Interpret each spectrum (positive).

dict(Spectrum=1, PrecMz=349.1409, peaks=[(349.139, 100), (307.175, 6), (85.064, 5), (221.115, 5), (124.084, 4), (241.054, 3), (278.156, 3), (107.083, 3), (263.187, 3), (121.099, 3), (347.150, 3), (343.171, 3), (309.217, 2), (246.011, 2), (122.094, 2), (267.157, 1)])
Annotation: The ion is C20H22NaO4+. This ion alone may not settle the call. tR 8.9 min.

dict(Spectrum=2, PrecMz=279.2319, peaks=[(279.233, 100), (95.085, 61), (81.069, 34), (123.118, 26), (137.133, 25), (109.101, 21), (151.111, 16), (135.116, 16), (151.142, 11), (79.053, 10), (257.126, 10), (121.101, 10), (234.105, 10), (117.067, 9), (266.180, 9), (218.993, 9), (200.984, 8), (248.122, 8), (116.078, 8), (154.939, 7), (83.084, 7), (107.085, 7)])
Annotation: Fragments with one fitting formula: 135.116 C10H15+, 121.101 C9H13+, 109.101 C8H13+, 107.085 C8H11+, 95.085 C7H11+, 83.084 C6H11+, 81.069 C6H9+. No formula scored well. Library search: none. tR 8.9 min.

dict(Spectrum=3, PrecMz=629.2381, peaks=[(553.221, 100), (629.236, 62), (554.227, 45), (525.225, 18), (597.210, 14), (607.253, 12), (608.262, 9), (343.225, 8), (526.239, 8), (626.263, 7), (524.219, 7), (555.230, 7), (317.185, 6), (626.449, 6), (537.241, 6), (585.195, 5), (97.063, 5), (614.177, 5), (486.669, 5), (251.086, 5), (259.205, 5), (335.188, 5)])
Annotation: Ion formula probably C35H34N4NaO6+. Estimated probability 0.58. tR 8.9 min.
Annotated peaks: 524.219 = C34H31NNaO3+ | 585.195 = C34H30N2NaO6+ (CH4N2 lost) | 597.210 = C34H30N4NaO5+ (CH4O lost) | 629.236 = C35H34N4NaO6+ (precursor)

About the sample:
Source: Citrus sinensis
MS platform: maXis 4G
Preparation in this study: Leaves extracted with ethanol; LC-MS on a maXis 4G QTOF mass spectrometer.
Sample: extract: ethanol; material: leaf; method: maXis 4G LC-MS
Data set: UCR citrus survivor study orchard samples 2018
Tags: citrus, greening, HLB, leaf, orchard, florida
